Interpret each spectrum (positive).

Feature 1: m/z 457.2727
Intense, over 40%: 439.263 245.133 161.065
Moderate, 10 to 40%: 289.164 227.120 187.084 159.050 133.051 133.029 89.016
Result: Fragments with one fitting formula: 133.051 C6H5N4+. No confident formula. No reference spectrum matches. Elutes at 2.8 min.

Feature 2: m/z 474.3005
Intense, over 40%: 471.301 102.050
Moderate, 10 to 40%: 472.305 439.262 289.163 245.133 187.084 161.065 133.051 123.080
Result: Precursor loses H2O + NH3 to 439.262. Fragments with one fitting formula: 133.051 C6H5N4+. No confident formula. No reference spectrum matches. Elutes at 2.8 min.

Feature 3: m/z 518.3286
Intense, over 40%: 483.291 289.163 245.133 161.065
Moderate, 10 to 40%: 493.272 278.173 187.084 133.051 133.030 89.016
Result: Precursor loses H2O + NH3 to 483.291. Fragments with one fitting formula: 133.051 C6H5N4+. No confident formula. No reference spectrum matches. Elutes at 2.8 min.

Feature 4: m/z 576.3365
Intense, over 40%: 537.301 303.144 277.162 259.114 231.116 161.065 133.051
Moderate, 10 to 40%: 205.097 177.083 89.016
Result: Fragments with one fitting formula: 133.051 C6H5N4+. No confident formula. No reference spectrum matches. Elutes at 2.8 min.

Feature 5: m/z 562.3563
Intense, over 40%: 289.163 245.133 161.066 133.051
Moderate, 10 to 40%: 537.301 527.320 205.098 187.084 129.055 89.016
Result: Fragments with one fitting formula: 133.051 C6H5N4+, 129.055 C6H9O3+. No confident formula. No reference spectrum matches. Elutes at 2.8 min.

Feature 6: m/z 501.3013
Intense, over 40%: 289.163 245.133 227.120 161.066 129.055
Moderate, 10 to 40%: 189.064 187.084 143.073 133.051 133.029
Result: Fragments with one fitting formula: 133.051 C6H5N4+. No confident formula. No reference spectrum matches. Elutes at 2.9 min.

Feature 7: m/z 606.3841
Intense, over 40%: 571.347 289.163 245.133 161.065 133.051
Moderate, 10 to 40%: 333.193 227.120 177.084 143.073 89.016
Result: Precursor loses H2O + NH3 to 571.347. Fragments with one fitting formula: 133.051 C6H5N4+. No confident formula. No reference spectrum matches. Elutes at 2.9 min.

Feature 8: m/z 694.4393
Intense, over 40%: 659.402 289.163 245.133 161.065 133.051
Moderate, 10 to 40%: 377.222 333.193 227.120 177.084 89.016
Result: Precursor loses H2O + NH3 to 659.402. Fragments with one fitting formula: 133.051 C6H5N4+. No confident formula. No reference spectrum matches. Elutes at 3.0 min.

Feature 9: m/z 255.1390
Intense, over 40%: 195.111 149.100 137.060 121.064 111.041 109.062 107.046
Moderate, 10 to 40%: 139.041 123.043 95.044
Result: Fragments with one fitting formula: 121.064 C8H9O+. No confident formula. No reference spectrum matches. Elutes at 3.1 min.

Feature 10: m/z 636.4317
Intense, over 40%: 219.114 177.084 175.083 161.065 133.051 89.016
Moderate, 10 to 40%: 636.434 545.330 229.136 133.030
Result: Fragments with one fitting formula: 133.051 C6H5N4+. No confident formula. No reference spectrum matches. Elutes at 3.1 min.

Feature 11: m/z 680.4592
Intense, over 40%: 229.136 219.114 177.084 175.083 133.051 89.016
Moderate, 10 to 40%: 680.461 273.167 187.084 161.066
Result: Fragments with one fitting formula: 133.051 C6H5N4+. No confident formula. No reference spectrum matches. Elutes at 3.1 min.

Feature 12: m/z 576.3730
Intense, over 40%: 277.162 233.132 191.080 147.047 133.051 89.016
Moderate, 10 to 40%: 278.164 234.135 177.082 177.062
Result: Fragments with one fitting formula: 133.051 C6H5N4+. No confident formula. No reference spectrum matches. Elutes at 3.1 min.

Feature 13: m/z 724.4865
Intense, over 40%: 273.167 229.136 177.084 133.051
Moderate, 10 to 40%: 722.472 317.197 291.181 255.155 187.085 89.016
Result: Fragments with one fitting formula: 133.051 C6H5N4+. No confident formula. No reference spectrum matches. Elutes at 3.1 min.

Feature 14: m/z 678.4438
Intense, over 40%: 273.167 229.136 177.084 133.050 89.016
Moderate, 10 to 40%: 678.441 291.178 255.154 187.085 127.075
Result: Fragments with one fitting formula: 133.050 C6H5N4+, 127.075 C7H11O2+. No confident formula. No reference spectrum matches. Elutes at 3.1 min.

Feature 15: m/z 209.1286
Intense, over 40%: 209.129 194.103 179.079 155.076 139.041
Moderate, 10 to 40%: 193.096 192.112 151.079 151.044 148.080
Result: No confident formula. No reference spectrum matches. Elutes at 3.1 min.

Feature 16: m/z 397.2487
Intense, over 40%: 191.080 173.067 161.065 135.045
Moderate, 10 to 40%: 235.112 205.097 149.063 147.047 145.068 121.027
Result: No confident formula. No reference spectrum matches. Elutes at 3.2 min.

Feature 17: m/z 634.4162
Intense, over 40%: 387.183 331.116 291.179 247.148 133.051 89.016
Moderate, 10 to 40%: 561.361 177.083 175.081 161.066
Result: Fragments with one fitting formula: 133.051 C6H5N4+. No confident formula. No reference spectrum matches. Elutes at 3.2 min.

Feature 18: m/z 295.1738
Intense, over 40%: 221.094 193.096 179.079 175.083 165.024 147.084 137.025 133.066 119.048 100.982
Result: No confident formula. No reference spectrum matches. Elutes at 3.2 min.

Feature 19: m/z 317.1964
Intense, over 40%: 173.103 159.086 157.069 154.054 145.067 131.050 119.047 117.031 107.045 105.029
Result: Fragments with one fitting formula: 173.103 C6H13N4O2+. No confident formula. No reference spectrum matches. Elutes at 3.2 min.

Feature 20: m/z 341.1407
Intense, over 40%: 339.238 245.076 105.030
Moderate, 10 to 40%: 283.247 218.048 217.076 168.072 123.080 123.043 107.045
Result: No confident formula. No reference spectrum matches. Elutes at 3.4 min.

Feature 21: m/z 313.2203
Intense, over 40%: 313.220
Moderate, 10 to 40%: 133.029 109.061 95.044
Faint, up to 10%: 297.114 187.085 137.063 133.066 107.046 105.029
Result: No confident formula. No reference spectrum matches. Elutes at 3.4 min.

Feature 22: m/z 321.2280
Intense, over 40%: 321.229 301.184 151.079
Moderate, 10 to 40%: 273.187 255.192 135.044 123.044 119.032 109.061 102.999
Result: No confident formula. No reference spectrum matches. Elutes at 3.5 min.

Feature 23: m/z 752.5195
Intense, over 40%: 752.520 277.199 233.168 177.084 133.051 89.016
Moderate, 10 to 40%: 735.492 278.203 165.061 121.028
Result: Precursor loses NH3 to 735.492. Fragments with one fitting formula: 133.051 C6H5N4+. No confident formula. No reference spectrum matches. Elutes at 3.5 min.

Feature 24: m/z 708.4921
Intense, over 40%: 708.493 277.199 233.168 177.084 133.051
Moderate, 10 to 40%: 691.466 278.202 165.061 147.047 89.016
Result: Precursor loses NH3 to 691.466. Fragments with one fitting formula: 133.051 C6H5N4+. No confident formula. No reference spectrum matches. Elutes at 3.5 min.

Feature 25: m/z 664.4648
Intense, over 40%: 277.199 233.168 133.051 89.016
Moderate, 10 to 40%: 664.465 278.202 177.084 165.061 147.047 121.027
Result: Fragments with one fitting formula: 133.051 C6H5N4+. No confident formula. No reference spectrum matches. Elutes at 3.5 min.

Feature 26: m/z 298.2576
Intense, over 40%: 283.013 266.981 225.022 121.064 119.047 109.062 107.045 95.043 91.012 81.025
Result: No confident formula. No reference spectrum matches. Elutes at 3.6 min.

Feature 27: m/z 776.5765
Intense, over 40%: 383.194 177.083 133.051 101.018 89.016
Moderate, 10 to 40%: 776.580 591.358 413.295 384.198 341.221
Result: Fragments with one fitting formula: 133.051 C6H5N4+. No confident formula. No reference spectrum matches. Elutes at 3.6 min.

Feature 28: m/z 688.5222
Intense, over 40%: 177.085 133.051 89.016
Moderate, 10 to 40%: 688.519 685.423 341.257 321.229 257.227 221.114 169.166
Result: Fragments with one fitting formula: 133.051 C6H5N4+. No confident formula. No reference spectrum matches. Elutes at 3.7 min.

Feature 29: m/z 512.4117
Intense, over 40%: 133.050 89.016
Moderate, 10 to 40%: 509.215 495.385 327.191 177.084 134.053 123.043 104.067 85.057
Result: Precursor loses NH3 to 495.385. No confident formula. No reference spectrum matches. Elutes at 3.7 min.

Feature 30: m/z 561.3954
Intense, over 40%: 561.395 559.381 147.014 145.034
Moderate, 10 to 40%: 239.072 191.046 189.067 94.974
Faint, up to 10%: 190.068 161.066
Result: No confident formula. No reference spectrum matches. Elutes at 3.7 min.

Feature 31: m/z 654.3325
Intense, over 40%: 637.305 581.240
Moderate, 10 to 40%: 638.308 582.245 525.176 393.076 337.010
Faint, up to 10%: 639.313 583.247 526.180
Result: Best ion formula, uncertain: C33H54NO8P2+. The call may need more than this one scan. Elutes at 3.9 min.

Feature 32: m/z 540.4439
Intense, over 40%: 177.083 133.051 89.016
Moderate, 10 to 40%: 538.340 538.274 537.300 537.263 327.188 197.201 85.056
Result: Fragments with one fitting formula: 133.051 C6H5N4+. No confident formula. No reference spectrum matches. Elutes at 3.9 min.

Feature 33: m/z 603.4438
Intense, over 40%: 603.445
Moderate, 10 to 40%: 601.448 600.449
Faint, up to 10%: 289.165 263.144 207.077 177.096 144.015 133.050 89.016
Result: Fragments with one fitting formula: 133.050 C5H9O4+. No confident formula. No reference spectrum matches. Elutes at 4.1 min.

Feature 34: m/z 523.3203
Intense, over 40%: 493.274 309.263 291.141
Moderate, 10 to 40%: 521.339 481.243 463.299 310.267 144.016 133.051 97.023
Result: Precursor loses C2H4O2 to 463.299. Fragments with one fitting formula: 133.051 C6H5N4+. No confident formula. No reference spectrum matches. Elutes at 4.1 min.

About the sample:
Sample origin: Pseudo-nitzschia multistriata
Mass spectrometer: impact HD
This injection: extract: methanol; C18 solid phase extraction; material: culture supernatant (exometabolome)
Data set: Pseudo-nitzschia multistriata
Tags: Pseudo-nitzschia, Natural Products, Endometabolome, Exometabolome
